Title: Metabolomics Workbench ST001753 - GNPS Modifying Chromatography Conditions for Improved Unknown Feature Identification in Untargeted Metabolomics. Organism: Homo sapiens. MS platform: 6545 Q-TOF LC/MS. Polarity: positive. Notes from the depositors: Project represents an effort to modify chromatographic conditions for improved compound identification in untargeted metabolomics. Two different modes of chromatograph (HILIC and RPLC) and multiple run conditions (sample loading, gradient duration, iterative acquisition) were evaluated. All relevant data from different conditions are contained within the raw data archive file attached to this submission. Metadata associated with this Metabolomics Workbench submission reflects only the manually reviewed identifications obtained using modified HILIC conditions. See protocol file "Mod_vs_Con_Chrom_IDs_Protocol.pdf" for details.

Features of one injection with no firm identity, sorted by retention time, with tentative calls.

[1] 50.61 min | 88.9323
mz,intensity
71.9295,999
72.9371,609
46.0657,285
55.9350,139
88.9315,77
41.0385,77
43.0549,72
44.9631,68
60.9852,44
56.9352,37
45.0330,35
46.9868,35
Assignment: Reads as inorganic or metal-containing ion.

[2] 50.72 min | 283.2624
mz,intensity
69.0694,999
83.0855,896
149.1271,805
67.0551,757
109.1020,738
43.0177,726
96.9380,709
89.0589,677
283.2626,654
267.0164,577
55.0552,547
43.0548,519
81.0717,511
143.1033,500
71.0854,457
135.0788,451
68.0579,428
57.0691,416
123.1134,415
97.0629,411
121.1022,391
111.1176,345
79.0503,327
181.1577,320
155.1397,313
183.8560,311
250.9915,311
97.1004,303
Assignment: Tentatively the lipid FA 18:1 (C18H34O2, [M+H]+).

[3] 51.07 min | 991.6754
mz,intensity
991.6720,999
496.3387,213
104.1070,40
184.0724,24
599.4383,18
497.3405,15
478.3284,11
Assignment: Ion formula probably C48H101N2O14P2+.
Annotated peaks: 104.1070 C5H14NO+; 184.0724 C5H15NO4P+; 991.6720 C48H101N2O14P2+ precursor

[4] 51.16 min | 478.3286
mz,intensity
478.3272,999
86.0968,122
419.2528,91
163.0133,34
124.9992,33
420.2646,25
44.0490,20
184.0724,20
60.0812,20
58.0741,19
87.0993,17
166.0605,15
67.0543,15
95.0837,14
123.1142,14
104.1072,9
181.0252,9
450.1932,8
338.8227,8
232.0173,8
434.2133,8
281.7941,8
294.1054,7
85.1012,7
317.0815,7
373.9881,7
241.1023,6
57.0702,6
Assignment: Probably LPC 16:0, C24H50NO7P, as [M+H-H2O]+.
Annotated peaks: 44.0490 C2H6N+; 57.0702 C4H9+; 60.0812 C3H10N+; 67.0543 C5H7+; 85.1012 C6H13+; 86.0968 C5H12N+; 104.1072 C5H14NO+; 124.9992 C2H6O4P+; 181.0252 C5H10O5P+; 184.0724 C5H15NO4P+; 419.2528 C21H40O6P+ (C3H9N lost); 478.3272 C24H49NO6P+ precursor

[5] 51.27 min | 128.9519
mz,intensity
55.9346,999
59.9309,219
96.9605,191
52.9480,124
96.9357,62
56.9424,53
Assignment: Reads as inorganic or metal-containing ion.

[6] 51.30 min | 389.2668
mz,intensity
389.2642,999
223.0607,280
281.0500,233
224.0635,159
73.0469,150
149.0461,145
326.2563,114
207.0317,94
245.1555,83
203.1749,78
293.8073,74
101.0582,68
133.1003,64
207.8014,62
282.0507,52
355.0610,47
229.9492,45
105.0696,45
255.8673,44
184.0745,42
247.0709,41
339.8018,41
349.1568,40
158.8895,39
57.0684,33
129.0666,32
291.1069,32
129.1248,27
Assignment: Low-mass fragments fit 133.1003 C10H13+, 105.0696 C8H9+.

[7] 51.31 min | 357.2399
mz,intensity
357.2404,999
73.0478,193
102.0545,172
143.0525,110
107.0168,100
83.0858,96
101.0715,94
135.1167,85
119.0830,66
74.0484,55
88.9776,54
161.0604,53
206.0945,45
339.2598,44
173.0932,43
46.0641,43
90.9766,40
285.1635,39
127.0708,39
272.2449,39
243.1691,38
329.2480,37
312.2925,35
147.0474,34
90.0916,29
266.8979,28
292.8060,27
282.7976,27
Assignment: Low-mass fragments fit 135.1167 C10H15+, 102.0545 C4H8NO2+, 101.0715 C4H9N2O+, 90.0916 C4H12NO+, 83.0858 C6H11+, 46.0641 C2H8N+.

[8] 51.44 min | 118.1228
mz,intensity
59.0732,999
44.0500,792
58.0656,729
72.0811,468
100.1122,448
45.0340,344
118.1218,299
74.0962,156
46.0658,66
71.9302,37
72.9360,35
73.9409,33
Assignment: Likely N,N-Diethylethanolamine, CCN(CC)CCO (C6H15NO, [M+H]+). Class: Organonitrogen compounds.
Annotated peaks: 44.0500 C2H6N+ (C4H10O lost); 45.0340 C2H5O+ (C4H11N lost); 46.0658 C2H8N+ (C4H8O lost); 58.0656 C3H8N+ (C3H8O lost); 72.0811 C4H10N+ (C2H6O lost); 74.0962 C4H12N+ (C2H4O lost); 100.1122 C6H14N+ (H2O lost); 118.1218 C6H16NO+ precursor
Possible structures for C6H15NO [M+H]+ (probability): N,N-Diethylethanolamine, CCN(CC)CCO 0.80; other 0.20

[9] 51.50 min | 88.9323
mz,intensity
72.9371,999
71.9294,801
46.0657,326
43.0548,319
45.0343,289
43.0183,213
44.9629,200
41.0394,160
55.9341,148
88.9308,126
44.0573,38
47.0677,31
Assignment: Likely iron adduct ion: FeHO2+.

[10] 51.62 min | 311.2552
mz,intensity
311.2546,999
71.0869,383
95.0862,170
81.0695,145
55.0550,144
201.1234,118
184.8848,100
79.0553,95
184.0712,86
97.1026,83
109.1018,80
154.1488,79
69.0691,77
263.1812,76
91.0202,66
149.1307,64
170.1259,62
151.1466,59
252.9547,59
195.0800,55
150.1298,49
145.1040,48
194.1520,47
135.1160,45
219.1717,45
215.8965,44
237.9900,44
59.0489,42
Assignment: Low-mass fragments fit 109.1018 C8H13+, 95.0862 C7H11+, 81.0695 C6H9+, 69.0691 C5H9+, 59.0489 C3H7O+, 55.0550 C4H7+.

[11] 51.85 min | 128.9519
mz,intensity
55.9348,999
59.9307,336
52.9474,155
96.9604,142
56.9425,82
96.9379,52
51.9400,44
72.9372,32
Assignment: Reads as inorganic or metal-containing ion.

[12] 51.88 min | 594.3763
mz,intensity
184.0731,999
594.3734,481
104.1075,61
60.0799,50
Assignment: Probably PC 21:1;O, C29H56NO9P, as [M+H]+.
Annotated peaks: 60.0799 C3H10N+; 104.1075 C5H14NO+; 184.0731 C5H15NO4P+; 594.3734 C29H57NO9P+ precursor

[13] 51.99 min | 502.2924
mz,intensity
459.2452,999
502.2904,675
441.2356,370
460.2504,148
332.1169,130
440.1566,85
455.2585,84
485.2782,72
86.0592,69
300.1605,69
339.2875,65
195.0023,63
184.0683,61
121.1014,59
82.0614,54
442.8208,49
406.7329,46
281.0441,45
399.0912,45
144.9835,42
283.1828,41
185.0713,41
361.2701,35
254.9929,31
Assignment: Ion formula probably C23H46NNaO7P+. Class: Glycerophospholipids.
Annotated peaks: 86.0592 C4H8NO+; 121.1014 C9H13+; 195.0023 C3H9NaO6P+; 441.2356 C21H39NaO6P+ (C2H7NO lost); 459.2452 C21H41NaO7P+ (C2H5N lost); 502.2904 C23H46NNaO7P+ precursor

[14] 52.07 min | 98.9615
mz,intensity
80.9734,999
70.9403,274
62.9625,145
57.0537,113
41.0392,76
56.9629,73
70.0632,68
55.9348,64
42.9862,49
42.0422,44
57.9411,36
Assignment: Reads as inorganic or metal-containing ion.

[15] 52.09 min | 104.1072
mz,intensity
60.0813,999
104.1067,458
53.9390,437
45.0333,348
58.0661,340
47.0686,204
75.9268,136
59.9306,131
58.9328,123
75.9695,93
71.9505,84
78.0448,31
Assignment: Ion formula probably C5H14NO+. May be an in-source fragment.

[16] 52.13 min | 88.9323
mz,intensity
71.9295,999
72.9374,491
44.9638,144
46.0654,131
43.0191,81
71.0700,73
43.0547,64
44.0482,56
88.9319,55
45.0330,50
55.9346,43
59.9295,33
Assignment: Reads as inorganic or metal-containing ion.

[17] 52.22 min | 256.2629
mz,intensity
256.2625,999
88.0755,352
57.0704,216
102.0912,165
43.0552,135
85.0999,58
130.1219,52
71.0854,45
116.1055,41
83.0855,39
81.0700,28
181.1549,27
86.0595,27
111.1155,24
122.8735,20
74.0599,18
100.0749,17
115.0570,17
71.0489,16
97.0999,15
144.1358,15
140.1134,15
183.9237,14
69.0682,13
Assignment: Likely Palmitamide, CCCCCCCCCCCCCCCC(N)=O or a close isomer (C16H33NO, [M+H]+).
Annotated peaks: 57.0704 C4H9+ (C12H25NO lost); 71.0489 C4H7O+ (C12H27N lost); 71.0854 C5H11+ (C11H23NO lost); 74.0599 C3H8NO+ (C13H26 lost); 81.0700 C6H9+ (C10H25NO lost); 83.0855 C6H11+ (C10H23NO lost); 86.0595 C4H8NO+ (C12H26 lost); 88.0755 C4H10NO+ (C12H24 lost); 100.0749 C5H10NO+ (C11H24 lost); 102.0912 C5H12NO+ (C11H22 lost); 130.1219 C7H16NO+ (C9H18 lost); 256.2625 C16H34NO+ precursor
Possible structures for C16H33NO [M+H]+ (probability): Palmitamide, CCCCCCCCCCCCCCCC(N)=O 0.85; other 0.15

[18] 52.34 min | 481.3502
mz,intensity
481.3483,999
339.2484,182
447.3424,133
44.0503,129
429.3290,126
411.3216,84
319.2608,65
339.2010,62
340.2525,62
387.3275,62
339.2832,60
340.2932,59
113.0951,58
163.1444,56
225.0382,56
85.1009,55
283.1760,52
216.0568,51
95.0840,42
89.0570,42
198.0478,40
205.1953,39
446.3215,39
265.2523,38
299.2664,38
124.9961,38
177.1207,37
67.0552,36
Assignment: Low-mass fragments fit 85.1009 C6H13+, 44.0503 C2H6N+.

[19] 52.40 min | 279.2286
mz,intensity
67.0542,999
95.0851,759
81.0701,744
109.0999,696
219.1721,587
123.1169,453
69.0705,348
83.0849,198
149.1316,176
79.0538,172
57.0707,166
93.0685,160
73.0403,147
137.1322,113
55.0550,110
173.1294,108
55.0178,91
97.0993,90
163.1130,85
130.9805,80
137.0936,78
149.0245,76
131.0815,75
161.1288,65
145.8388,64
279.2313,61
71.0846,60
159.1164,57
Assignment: Low-mass fragments fit 83.0849 C6H11+, 79.0538 C6H7+, 73.0403 C2H5N2O+, 71.0846 C5H11+, 69.0705 C5H9+, 67.0542 C5H7+, 57.0707 C4H9+, 55.0550 C4H7+, 55.0178 C3H3O+.
